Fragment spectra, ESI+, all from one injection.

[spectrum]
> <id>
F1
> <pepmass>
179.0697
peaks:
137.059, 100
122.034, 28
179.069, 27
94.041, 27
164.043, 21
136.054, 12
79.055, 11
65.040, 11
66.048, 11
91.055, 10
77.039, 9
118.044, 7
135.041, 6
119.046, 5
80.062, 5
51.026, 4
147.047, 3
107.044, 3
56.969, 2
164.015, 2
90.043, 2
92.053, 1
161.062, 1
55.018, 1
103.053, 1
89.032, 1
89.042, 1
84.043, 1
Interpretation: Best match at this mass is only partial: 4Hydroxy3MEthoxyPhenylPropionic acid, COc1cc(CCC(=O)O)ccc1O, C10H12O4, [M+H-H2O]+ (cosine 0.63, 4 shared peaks). Ranked ion formulas (unconfirmed): C10H11O3+ 0.94. The first would be C10H10O3 as [M+H]+. Neutral losses: C2H2O to 137.059. Low-mass fragments fit 91.055 C7H7+, 79.055 C6H7+, 77.039 C6H5+. RT 9.2 min.

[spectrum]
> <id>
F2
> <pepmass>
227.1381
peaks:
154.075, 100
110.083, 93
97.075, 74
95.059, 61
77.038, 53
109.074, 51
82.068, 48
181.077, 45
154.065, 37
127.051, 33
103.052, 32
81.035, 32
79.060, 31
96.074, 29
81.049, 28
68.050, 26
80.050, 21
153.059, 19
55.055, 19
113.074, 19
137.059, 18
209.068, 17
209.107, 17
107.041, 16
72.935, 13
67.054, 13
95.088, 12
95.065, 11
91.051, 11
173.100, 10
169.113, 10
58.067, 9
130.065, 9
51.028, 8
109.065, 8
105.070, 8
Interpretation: Low-mass fragments fit 81.035 C5H5O+, 80.050 C5H6N+, 68.050 C4H6N+. RT 9.2 min.

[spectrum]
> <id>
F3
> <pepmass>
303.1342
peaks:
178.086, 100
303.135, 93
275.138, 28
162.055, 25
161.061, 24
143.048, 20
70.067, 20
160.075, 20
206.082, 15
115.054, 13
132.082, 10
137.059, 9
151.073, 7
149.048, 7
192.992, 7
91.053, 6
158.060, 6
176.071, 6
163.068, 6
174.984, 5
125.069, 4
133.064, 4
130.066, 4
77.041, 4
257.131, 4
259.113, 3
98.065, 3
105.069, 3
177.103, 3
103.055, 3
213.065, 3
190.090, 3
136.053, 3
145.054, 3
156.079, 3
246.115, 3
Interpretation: Ranked ion formulas (unconfirmed): C16H19N2O4+ 0.83. The first would be C16H18N2O4 as [M+H]+. Assuming C16H19N2O4+: fragments: 275.138 C15H19N2O3+, 178.086 C10H12NO2+, 162.055 C9H8NO2+, 161.061 C10H9O2+, 160.075 C10H10NO+, 143.048 C10H7O+. RT 9.2 min.

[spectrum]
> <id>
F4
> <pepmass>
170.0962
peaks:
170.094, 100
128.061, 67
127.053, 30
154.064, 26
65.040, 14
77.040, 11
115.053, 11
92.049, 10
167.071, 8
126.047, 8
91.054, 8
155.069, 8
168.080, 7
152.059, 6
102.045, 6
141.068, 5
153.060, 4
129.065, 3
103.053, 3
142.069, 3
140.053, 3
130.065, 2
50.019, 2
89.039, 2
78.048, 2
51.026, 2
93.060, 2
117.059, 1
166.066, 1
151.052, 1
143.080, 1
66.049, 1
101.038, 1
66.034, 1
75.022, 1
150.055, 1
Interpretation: Ranked ion formulas (unconfirmed): C12H12N+ 0.94. Neutral losses: C6H6 to 92.049. Low-mass fragments fit 92.049 C6H6N+, 91.054 C7H7+, 77.040 C6H5+. RT 9.2 min.

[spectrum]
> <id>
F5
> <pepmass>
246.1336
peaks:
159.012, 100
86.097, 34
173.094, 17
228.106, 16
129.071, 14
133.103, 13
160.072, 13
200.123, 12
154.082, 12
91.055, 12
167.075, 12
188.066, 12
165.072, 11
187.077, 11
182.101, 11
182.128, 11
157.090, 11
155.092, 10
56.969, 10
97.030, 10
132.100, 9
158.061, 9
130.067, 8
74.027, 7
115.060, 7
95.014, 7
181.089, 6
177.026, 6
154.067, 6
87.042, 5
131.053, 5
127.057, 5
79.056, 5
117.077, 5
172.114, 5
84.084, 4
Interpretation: Best ion formula, uncertain: C11H20NO5+. This spectrum alone may not be enough to confirm it. Much of the strong signal is not assigned to this ion. RT 9.1 min.

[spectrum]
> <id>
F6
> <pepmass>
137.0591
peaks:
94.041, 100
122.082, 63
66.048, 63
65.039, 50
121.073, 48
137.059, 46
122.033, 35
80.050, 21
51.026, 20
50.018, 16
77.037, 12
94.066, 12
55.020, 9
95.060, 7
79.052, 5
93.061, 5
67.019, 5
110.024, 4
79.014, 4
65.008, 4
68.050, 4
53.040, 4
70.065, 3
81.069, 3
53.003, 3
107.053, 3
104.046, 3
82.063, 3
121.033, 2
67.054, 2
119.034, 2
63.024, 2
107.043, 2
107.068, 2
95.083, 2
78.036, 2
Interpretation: Best ion formula, uncertain: C8H9O2+. (p = 0.84). RT 9.2 min.

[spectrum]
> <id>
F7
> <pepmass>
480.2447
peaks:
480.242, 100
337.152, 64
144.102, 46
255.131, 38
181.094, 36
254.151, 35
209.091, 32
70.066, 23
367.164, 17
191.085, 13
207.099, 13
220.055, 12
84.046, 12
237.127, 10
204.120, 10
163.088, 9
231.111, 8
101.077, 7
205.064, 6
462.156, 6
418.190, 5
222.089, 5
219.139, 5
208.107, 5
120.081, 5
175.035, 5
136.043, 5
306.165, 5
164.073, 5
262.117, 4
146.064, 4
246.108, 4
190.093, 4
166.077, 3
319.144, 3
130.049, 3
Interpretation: Low-mass fragments fit 120.081 C8H10N+, 70.066 C4H8N+. RT 9.2 min.

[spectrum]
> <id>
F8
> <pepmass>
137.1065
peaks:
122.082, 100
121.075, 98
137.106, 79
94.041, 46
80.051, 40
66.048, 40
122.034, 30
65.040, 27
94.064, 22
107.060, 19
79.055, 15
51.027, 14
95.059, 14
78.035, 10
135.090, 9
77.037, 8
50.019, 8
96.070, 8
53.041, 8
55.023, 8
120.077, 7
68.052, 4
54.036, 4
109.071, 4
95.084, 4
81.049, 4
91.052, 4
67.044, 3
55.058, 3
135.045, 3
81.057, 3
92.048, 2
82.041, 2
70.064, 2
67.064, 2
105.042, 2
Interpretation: Likely formula C8H12N2 ([M+H]+, ion C8H13N2+). RT 9.3 min.

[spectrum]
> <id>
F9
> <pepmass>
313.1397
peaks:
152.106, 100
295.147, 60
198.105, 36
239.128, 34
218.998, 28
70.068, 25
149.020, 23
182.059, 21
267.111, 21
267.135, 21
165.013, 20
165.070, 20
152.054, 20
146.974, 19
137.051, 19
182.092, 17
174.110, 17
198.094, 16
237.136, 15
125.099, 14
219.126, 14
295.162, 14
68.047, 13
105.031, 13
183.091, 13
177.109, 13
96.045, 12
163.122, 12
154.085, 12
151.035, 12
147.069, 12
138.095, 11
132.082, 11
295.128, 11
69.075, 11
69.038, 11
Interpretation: Neutral losses: H2O to 295.128, CH2O2 to 267.135. Low-mass fragments fit 132.082 C9H10N+, 96.045 C5H6NO+. RT 9.2 min.

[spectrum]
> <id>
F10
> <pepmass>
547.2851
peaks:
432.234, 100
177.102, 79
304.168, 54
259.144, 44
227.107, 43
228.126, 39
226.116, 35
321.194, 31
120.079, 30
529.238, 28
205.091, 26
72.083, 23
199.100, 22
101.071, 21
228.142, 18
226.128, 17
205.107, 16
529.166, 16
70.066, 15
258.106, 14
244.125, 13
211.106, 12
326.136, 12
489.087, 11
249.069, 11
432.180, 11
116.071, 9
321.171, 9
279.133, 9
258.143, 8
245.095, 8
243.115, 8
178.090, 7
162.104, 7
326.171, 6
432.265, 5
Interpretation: Best ion formula, uncertain: C26H39N6O7+. (p = 0.55). RT 9.2 min.
Possible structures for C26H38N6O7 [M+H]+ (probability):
CC(C)C(NC(=O)CNC(=O)C(N)Cc1ccccc1)C(=O)NC(CCC(N)=O)C(=O)N1CCCC1C(=O)O (in silico) (11%)
none of these (89%)

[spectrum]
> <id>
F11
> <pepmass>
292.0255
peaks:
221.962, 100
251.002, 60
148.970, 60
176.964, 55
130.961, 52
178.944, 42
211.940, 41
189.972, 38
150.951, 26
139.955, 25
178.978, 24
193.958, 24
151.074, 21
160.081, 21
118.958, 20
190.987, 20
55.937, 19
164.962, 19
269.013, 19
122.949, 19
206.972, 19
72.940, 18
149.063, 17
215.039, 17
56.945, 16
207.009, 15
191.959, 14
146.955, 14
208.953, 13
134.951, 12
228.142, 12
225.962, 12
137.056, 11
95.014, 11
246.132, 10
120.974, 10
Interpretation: Likely inorganic or metal-containing ion. A better scan would help confirm this. (p = 0.78). RT 9.3 min.

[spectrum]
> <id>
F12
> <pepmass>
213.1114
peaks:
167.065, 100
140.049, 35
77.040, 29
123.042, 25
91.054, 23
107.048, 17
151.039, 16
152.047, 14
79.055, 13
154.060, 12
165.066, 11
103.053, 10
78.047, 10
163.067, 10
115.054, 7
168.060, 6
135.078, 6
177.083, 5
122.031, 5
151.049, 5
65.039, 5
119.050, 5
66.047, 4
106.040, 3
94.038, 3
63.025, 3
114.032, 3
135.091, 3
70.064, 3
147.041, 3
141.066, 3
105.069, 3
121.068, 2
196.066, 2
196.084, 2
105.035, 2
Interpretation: Likely formula C11H16O4 ([M+H]+, ion C11H17O4+). Much of the strong signal is not assigned to this ion. RT 9.1 min.

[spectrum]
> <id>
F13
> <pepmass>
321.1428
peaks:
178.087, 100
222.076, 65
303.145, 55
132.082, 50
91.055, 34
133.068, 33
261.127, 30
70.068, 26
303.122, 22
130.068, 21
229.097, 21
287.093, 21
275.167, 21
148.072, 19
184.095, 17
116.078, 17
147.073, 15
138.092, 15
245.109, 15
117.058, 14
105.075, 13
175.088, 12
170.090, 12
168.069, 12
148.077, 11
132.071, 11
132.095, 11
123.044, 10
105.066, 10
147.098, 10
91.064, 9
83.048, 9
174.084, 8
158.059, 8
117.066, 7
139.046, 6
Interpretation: Low-mass fragments fit 138.092 C8H12NO+, 132.082 C9H10N+, 91.055 C7H7+. RT 9.1 min.

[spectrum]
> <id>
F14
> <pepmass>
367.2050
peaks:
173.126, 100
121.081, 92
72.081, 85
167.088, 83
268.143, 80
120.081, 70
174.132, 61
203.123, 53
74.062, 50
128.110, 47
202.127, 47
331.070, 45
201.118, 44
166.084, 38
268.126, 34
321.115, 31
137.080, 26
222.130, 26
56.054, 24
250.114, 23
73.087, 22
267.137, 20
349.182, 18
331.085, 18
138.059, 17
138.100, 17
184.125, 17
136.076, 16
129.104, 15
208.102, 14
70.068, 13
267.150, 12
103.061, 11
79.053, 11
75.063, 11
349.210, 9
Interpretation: Composition C18H28N3O5+; not identified further. What was isolated is the M+1 isotope of that ion. RT 9.1 min.

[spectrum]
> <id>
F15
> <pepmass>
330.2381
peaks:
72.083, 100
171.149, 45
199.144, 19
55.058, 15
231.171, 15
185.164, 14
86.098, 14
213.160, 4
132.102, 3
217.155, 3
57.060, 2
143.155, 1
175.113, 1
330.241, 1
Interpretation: Composition C16H32N3O4+; not identified further. Much of the strong signal is not assigned to this ion. RT 9.3 min.

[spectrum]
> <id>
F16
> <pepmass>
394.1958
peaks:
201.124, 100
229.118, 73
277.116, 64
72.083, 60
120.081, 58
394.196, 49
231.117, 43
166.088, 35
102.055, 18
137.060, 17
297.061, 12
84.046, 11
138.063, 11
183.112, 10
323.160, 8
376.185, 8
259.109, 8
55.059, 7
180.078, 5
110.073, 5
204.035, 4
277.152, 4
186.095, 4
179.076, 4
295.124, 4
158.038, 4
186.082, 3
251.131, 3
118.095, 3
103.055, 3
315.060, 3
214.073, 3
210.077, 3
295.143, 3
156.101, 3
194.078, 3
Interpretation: Peaks explained: 231.117 C18H15+, 229.118 C10H17N2O4+, 201.124 C9H17N2O3+, 120.081 C8H10N+. Tentatively Val-Glu-Phe, CC(C)C(N)C(=O)NC(CCC(=O)O)C(=O)NC(Cc1ccccc1)C(=O)O or a related isomer (C19H27N3O6, [M+H]+). Likely class: Carboxylic acids and derivatives. (p = 0.66). RT 9.2 min.
Possible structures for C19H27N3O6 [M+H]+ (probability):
Val-Glu-Phe, CC(C)C(N)C(=O)NC(CCC(=O)O)C(=O)NC(Cc1ccccc1)C(=O)O (66%)
none of these (34%)

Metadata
Source given for the study: vinegar
MS platform: Agilent 5977B,  TripleTOF5600
Material: commercial vinegar
Data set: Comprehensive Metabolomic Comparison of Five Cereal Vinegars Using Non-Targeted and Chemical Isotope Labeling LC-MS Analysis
